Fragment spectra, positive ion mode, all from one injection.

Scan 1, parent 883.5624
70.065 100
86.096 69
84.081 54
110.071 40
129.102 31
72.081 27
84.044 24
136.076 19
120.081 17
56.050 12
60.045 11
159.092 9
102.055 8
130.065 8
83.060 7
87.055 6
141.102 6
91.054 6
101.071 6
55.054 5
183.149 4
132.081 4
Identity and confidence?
Fragments with one fitting formula: 159.092 C10H11N2+, 141.102 C7H13N2O+, 136.076 C8H10NO+, 130.065 C9H8N+, 129.102 C6H13N2O+, 120.081 C8H10N+, 110.071 C5H8N3+, 102.055 C4H8NO2+, 101.071 C4H9N2O+, 91.054 C7H7+, 87.055 C3H7N2O+, 86.096 C5H12N+, 84.081 C5H10N+, 84.044 C4H6NO+, 83.060 C4H7N2+, 72.081 C4H10N+, 70.065 C4H8N+, 60.045 C2H6NO+, 56.050 C3H6N+, 55.054 C4H7+. Elutes at 308 s.

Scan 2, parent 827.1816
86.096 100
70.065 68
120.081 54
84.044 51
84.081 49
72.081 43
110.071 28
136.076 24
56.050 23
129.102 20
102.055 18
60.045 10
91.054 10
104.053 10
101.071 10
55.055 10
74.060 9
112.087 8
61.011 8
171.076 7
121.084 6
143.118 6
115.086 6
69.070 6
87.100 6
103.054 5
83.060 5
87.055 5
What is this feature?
Fragments with one fitting formula: 171.076 C7H11N2O3+, 143.118 C7H15N2O+, 136.076 C8H10NO+, 129.102 C6H13N2O+, 120.081 C8H10N+, 115.086 C5H11N2O+, 110.071 C5H8N3+, 103.054 C8H7+, 102.055 C4H8NO2+, 101.071 C4H9N2O+, 91.054 C7H7+, 86.096 C5H12N+, 84.081 C5H10N+, 84.044 C4H6NO+, 74.060 C3H8NO+, 72.081 C4H10N+, 70.065 C4H8N+, 69.070 C5H9+, 60.045 C2H6NO+, 56.050 C3H6N+, 55.055 C4H7+. Elutes at 312 s.

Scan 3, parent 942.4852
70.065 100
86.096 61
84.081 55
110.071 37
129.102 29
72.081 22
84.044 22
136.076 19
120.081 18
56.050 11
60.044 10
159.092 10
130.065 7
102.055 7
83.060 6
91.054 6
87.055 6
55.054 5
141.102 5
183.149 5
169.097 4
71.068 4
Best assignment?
Fragments with one fitting formula: 159.092 C10H11N2+, 136.076 C8H10NO+, 130.065 C9H8N+, 129.102 C6H13N2O+, 120.081 C8H10N+, 110.071 C5H8N3+, 102.055 C4H8NO2+, 91.054 C7H7+, 87.055 C3H7N2O+, 86.096 C5H12N+, 84.081 C5H10N+, 84.044 C4H6NO+, 83.060 C4H7N2+, 72.081 C4H10N+, 70.065 C4H8N+, 60.044 C2H6NO+, 56.050 C3H6N+, 55.054 C4H7+. Elutes at 304 s.

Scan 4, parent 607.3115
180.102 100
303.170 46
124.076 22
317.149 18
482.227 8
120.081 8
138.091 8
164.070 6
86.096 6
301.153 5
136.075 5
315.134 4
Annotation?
Likely formula C33H42N4O7 ([M+H]+, ion C33H43N4O7+). Likely class: Tetrapyrroles and derivatives. (p = 0.79). Elutes at 308 s.
Annotated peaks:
86.096 C5H12N+
120.081 C8H10N+
124.076 C7H10NO+
136.075 C8H10NO+
138.091 C8H12NO+
164.070 C9H10NO2+
180.102 C10H14NO2+
301.153 C17H21N2O3+
303.170 C17H23N2O3+
315.134 C17H19N2O4+
317.149 C17H21N2O4+
482.227 C26H32N3O6+

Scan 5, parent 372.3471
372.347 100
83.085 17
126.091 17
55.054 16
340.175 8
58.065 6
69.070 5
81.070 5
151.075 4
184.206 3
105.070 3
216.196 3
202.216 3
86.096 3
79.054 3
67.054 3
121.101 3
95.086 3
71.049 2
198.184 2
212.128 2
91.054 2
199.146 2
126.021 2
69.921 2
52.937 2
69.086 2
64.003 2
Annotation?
Likely formula C22H46NO3 ([M]+, ion C22H46NO3+). Likely class: Fatty Acyls. (p = 0.75). Elutes at 308 s.
Candidates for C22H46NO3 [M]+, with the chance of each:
C[N+](C)(CCCCCCCCCCO)CCCCCCCCCC(=O)O (in silico) (0.17)
not listed (0.83)
Annotated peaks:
55.054 C4H7+
58.065 C3H8N+
67.054 C5H7+
69.070 C5H9+
71.049 C4H7O+
79.054 C6H7+
81.070 C6H9+
83.085 C6H11+
86.096 C5H12N+
91.054 C7H7+
95.086 C7H11+
105.070 C8H9+
121.101 C9H13+
126.091 C7H12NO+
184.206 C12H26N+
198.184 C12H24NO+
202.216 C12H28NO+
216.196 C12H26NO2+
372.347 C22H46NO3+ (precursor)

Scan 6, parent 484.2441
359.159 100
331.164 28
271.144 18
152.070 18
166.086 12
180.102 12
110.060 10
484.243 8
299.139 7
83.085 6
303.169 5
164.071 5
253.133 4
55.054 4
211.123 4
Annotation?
Likely formula C26H33N3O6 ([M+H]+, ion C26H34N3O6+). Likely class: Tetrapyrroles and derivatives. (p = 0.88). Elutes at 311 s.
Annotated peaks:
55.054 C4H7+
83.085 C6H11+
110.060 C6H8NO+
152.070 C8H10NO2+
164.071 C9H10NO2+
166.086 C9H12NO2+
180.102 C10H14NO2+
211.123 C14H15N2+
253.133 C16H17N2O+
271.144 C16H19N2O2+
299.139 C17H19N2O3+
303.169 C17H23N2O3+
331.164 C18H23N2O4+
359.159 C19H23N2O5+
484.243 C26H34N3O6+ (precursor)

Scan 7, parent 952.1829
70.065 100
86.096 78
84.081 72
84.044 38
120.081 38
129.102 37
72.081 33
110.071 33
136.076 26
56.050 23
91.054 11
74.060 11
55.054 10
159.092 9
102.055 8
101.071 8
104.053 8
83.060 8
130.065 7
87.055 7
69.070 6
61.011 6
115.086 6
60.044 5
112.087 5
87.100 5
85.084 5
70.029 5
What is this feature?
Fragments with one fitting formula: 159.092 C10H11N2+, 136.076 C8H10NO+, 130.065 C9H8N+, 129.102 C6H13N2O+, 120.081 C8H10N+, 115.086 C5H11N2O+, 110.071 C5H8N3+, 102.055 C4H8NO2+, 101.071 C4H9N2O+, 91.054 C7H7+, 87.055 C3H7N2O+, 86.096 C5H12N+, 84.081 C5H10N+, 84.044 C4H6NO+, 83.060 C4H7N2+, 74.060 C3H8NO+, 72.081 C4H10N+, 70.065 C4H8N+, 69.070 C5H9+, 60.044 C2H6NO+, 56.050 C3H6N+, 55.054 C4H7+. Elutes at 304 s.

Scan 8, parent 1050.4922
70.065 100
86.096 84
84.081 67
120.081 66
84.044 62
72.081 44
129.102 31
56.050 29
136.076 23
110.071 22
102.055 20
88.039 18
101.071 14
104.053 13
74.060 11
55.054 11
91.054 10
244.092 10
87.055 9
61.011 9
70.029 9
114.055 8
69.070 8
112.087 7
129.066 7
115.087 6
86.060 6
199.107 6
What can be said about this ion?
Fragments with one fitting formula: 136.076 C8H10NO+, 129.102 C6H13N2O+, 129.066 C5H9N2O2+, 120.081 C8H10N+, 115.087 C5H11N2O+, 114.055 C5H8NO2+, 112.087 C5H10N3+, 110.071 C5H8N3+, 102.055 C4H8NO2+, 101.071 C4H9N2O+, 91.054 C7H7+, 88.039 C3H6NO2+, 87.055 C3H7N2O+, 86.096 C5H12N+, 86.060 C4H8NO+, 84.081 C5H10N+, 84.044 C4H6NO+, 74.060 C3H8NO+, 72.081 C4H10N+, 70.065 C4H8N+, 70.029 C3H4NO+, 69.070 C5H9+, 56.050 C3H6N+, 55.054 C4H7+. Elutes at 306 s.

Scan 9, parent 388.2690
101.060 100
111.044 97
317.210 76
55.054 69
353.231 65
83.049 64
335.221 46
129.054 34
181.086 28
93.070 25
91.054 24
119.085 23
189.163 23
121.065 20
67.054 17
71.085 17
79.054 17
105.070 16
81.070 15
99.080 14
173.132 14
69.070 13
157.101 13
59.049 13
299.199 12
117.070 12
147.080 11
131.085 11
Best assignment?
[M+NH4]+ of C20H34O6; best candidate, uncertain: 6-keto-PGF1a, CCCCCC(O)C=CC1C(O)CC(O)C1CC(=O)CCCCC(=O)O. Likely class: Fatty Acyls. (p = 0.61). Elutes at 303 s.
Candidates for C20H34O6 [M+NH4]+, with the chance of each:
6-keto-PGF1a, CCCCCC(O)C=CC1C(O)CC(O)C1CC(=O)CCCCC(=O)O (0.61)
CCCCCC(O)C=CC1C(O)CC2OC(C(O)CCCC(=O)O)CC21 (0.05)
CCCCCC=CCC(O)C=CC(O)C1CC(O)C(CCCC(=O)O)O1 (0.04)
not listed (0.30)
Annotated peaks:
55.054 C4H7+
59.049 C3H7O+
67.054 C5H7+
69.070 C5H9+
71.085 C5H11+
79.054 C6H7+
81.070 C6H9+
83.049 C5H7O+
91.054 C7H7+
93.070 C7H9+
99.080 C6H11O+
101.060 C5H9O2+
105.070 C8H9+
111.044 C6H7O2+
117.070 C9H9+
119.085 C9H11+
121.065 C8H9O+
129.054 C6H9O3+
131.085 C10H11+
147.080 C10H11O+
157.101 C12H13+
173.132 C13H17+
181.086 C10H13O3+
189.163 C14H21+
299.199 C20H27O2+
317.210 C20H29O3+
335.221 C20H31O4+
353.231 C20H33O5+

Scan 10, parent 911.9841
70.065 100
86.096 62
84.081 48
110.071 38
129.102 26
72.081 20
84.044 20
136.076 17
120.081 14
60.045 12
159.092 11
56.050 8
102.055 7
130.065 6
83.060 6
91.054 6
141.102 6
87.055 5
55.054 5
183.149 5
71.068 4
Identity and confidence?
Fragments with one fitting formula: 159.092 C10H11N2+, 141.102 C7H13N2O+, 136.076 C8H10NO+, 130.065 C9H8N+, 129.102 C6H13N2O+, 120.081 C8H10N+, 110.071 C5H8N3+, 102.055 C4H8NO2+, 91.054 C7H7+, 87.055 C3H7N2O+, 86.096 C5H12N+, 84.081 C5H10N+, 84.044 C4H6NO+, 83.060 C4H7N2+, 72.081 C4H10N+, 70.065 C4H8N+, 60.045 C2H6NO+, 56.050 C3H6N+, 55.054 C4H7+. Elutes at 302 s.

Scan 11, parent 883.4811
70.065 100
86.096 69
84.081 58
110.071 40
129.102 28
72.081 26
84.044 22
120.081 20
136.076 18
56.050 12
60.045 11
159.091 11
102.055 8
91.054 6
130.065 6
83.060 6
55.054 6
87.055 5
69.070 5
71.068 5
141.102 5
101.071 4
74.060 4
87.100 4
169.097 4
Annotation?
Fragments with one fitting formula: 159.091 C10H11N2+, 136.076 C8H10NO+, 130.065 C9H8N+, 129.102 C6H13N2O+, 120.081 C8H10N+, 110.071 C5H8N3+, 102.055 C4H8NO2+, 91.054 C7H7+, 87.055 C3H7N2O+, 86.096 C5H12N+, 84.081 C5H10N+, 84.044 C4H6NO+, 83.060 C4H7N2+, 72.081 C4H10N+, 70.065 C4H8N+, 69.070 C5H9+, 60.045 C2H6NO+, 56.050 C3H6N+, 55.054 C4H7+. Elutes at 308 s.

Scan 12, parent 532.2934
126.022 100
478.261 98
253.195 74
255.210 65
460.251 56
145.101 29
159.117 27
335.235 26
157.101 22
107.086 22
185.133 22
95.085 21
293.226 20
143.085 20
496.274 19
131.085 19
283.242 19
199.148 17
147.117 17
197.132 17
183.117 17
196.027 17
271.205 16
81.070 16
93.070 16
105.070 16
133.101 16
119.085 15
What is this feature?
Likely formula C26H45NO8S ([M+H]+, ion C26H46NO8S+). Likely class: Steroids and steroid derivatives. This scan alone may not settle the call. (p = 0.85). Elutes at 307 s.
Candidates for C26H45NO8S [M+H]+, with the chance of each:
CC(CCC(=O)NCCS(=O)(=O)O)C1CCC2C3C(O)CC4C(O)C(O)CCC4(C)C3CC(O)C12C (0.07)
CC(CCC(=O)NCCS(=O)(=O)O)C1CCC2(O)C3C(O)CC4CC(O)CC(O)C4(C)C3CCC12C (0.04)
CC(CC(O)C(=O)NCCS(=O)(=O)O)C1CC(O)C2C3C(O)CC4CC(O)CCC4(C)C3CCC12C (0.04)
not listed (0.85)
Annotated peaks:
81.070 C6H9+
93.070 C7H9+
95.085 C7H11+
105.070 C8H9+
107.086 C8H11+
119.085 C9H11+
126.022 C2H8NO3S+
131.085 C10H11+
133.101 C10H13+
143.085 C11H11+
145.101 C11H13+
147.117 C11H15+
157.101 C12H13+
159.117 C12H15+
183.117 C14H15+
185.133 C14H17+
196.027 C5H10NO5S+
197.132 C15H17+
199.148 C15H19+
253.195 C19H25+
255.210 C19H27+
271.205 C19H27O+
283.242 C21H31+
335.235 C24H31O+
460.251 C26H38NO4S+
478.261 C26H40NO5S+
496.274 C26H42NO6S+

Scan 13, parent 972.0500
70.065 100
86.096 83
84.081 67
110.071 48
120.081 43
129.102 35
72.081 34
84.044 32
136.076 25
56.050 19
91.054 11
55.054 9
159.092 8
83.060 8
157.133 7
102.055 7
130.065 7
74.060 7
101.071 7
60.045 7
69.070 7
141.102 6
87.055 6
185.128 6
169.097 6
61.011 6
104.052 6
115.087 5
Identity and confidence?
Fragments with one fitting formula: 159.092 C10H11N2+, 141.102 C7H13N2O+, 136.076 C8H10NO+, 130.065 C9H8N+, 129.102 C6H13N2O+, 120.081 C8H10N+, 115.087 C5H11N2O+, 110.071 C5H8N3+, 102.055 C4H8NO2+, 101.071 C4H9N2O+, 91.054 C7H7+, 87.055 C3H7N2O+, 86.096 C5H12N+, 84.081 C5H10N+, 84.044 C4H6NO+, 83.060 C4H7N2+, 74.060 C3H8NO+, 72.081 C4H10N+, 70.065 C4H8N+, 69.070 C5H9+, 60.045 C2H6NO+, 56.050 C3H6N+, 55.054 C4H7+. Elutes at 305 s.

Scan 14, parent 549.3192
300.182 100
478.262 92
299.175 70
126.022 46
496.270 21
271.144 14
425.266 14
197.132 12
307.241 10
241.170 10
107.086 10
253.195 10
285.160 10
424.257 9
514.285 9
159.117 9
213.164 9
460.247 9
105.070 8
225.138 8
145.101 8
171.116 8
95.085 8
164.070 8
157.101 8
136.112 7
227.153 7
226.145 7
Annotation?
Likely formula C26H45NO8S ([M+NH4]+, ion C26H49N2O8S+). Likely class: Steroids and steroid derivatives. (p = 0.90). Elutes at 313 s.
Candidates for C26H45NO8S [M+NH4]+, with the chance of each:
CC(CC(O)C(=O)NCCS(=O)(=O)O)C1CCC2C3C(O)CC4CC(O)CCC4(C)C3CC(O)C12C (0.23)
CC(CC(O)C(=O)NCCS(=O)(=O)O)C1CC(O)C2C3C(O)CC4CC(O)CCC4(C)C3CCC12C (0.07)
not listed (0.70)
Annotated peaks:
95.085 C7H11+
105.070 C8H9+
107.086 C8H11+
126.022 C2H8NO3S+
136.112 C9H14N+
145.101 C11H13+
157.101 C12H13+
159.117 C12H15+
164.070 C9H10NO2+
171.116 C13H15+
197.132 C15H17+
213.164 C16H21+
225.138 C15H17N2+
227.153 C15H19N2+
241.170 C16H21N2+
253.195 C19H25+
271.144 C16H19N2O2+
285.160 C17H21N2O2+
299.175 C18H23N2O2+
300.182 C18H24N2O2+•
478.262 C26H40NO5S+
496.270 C26H42NO6S+
514.285 C26H44NO7S+

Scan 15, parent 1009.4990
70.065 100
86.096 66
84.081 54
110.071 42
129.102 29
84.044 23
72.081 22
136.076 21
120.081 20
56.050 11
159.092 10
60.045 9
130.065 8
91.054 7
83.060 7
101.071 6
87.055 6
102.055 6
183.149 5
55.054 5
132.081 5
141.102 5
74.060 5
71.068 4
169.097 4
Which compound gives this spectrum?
Fragments with one fitting formula: 159.092 C10H11N2+, 136.076 C8H10NO+, 130.065 C9H8N+, 129.102 C6H13N2O+, 120.081 C8H10N+, 110.071 C5H8N3+, 102.055 C4H8NO2+, 101.071 C4H9N2O+, 91.054 C7H7+, 87.055 C3H7N2O+, 86.096 C5H12N+, 84.081 C5H10N+, 84.044 C4H6NO+, 83.060 C4H7N2+, 72.081 C4H10N+, 70.065 C4H8N+, 60.045 C2H6NO+, 56.050 C3H6N+, 55.054 C4H7+. Elutes at 306 s.

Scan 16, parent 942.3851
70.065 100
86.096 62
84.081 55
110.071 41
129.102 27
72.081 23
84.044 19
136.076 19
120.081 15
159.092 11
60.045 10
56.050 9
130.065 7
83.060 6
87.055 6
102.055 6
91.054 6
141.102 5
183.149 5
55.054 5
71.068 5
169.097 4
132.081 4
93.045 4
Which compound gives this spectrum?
Fragments with one fitting formula: 159.092 C10H11N2+, 141.102 C7H13N2O+, 136.076 C8H10NO+, 130.065 C9H8N+, 129.102 C6H13N2O+, 120.081 C8H10N+, 110.071 C5H8N3+, 102.055 C4H8NO2+, 91.054 C7H7+, 87.055 C3H7N2O+, 86.096 C5H12N+, 84.081 C5H10N+, 84.044 C4H6NO+, 83.060 C4H7N2+, 72.081 C4H10N+, 70.065 C4H8N+, 60.045 C2H6NO+, 56.050 C3H6N+. Elutes at 302 s.

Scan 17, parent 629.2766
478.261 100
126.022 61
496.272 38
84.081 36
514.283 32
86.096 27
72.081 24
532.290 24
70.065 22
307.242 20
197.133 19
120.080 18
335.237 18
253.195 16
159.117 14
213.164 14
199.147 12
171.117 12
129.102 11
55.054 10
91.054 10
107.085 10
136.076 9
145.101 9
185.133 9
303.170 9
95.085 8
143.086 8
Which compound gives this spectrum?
Likely formula C26H45NO11S2 ([M+NH4]+, ion C26H49N2O11S2+). Likely class: Steroids and steroid derivatives. This scan alone may not settle the call. (p = 0.83). Elutes at 312 s.
Annotated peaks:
55.054 C4H7+
70.065 C4H8N+
72.081 C4H10N+
84.081 C5H10N+
86.096 C5H12N+
91.054 C7H7+
95.085 C7H11+
107.085 C8H11+
120.080 C8H10N+
126.022 C2H8NO3S+
129.102 C6H13N2O+
136.076 C8H10NO+
143.086 C11H11+
145.101 C11H13+
159.117 C12H15+
171.117 C13H15+
185.133 C14H17+
197.133 C15H17+
199.147 C15H19+
213.164 C16H21+
253.195 C19H25+
303.170 C17H23N2O3+

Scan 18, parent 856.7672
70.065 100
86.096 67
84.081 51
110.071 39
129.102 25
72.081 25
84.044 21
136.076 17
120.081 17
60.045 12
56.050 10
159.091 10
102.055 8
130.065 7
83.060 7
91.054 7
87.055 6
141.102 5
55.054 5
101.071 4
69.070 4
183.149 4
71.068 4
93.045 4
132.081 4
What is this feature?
Fragments with one fitting formula: 159.091 C10H11N2+, 141.102 C7H13N2O+, 136.076 C8H10NO+, 130.065 C9H8N+, 129.102 C6H13N2O+, 120.081 C8H10N+, 110.071 C5H8N3+, 102.055 C4H8NO2+, 91.054 C7H7+, 87.055 C3H7N2O+, 86.096 C5H12N+, 84.081 C5H10N+, 84.044 C4H6NO+, 83.060 C4H7N2+, 72.081 C4H10N+, 70.065 C4H8N+, 60.045 C2H6NO+, 56.050 C3H6N+. Elutes at 300 s.

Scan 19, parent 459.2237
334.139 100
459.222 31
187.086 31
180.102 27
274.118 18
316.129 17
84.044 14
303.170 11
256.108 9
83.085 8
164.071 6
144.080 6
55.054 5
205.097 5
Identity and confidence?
Tentative composition C23H31N4O6+. (p = 0.89). Elutes at 309 s.
Annotated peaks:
55.054 C4H7+
83.085 C6H11+
84.044 C4H6NO+
144.080 C10H10N+
164.071 C9H10NO2+
180.102 C10H14NO2+
187.086 C11H11N2O+
205.097 C11H13N2O2+
256.108 C14H14N3O2+
274.118 C14H16N3O3+
303.170 C17H23N2O3+
316.129 C16H18N3O4+
334.139 C16H20N3O5+
459.222 C23H31N4O6+ (precursor)

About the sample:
Sample origin: Mus musculus
Instrument: Q Exactive
Title: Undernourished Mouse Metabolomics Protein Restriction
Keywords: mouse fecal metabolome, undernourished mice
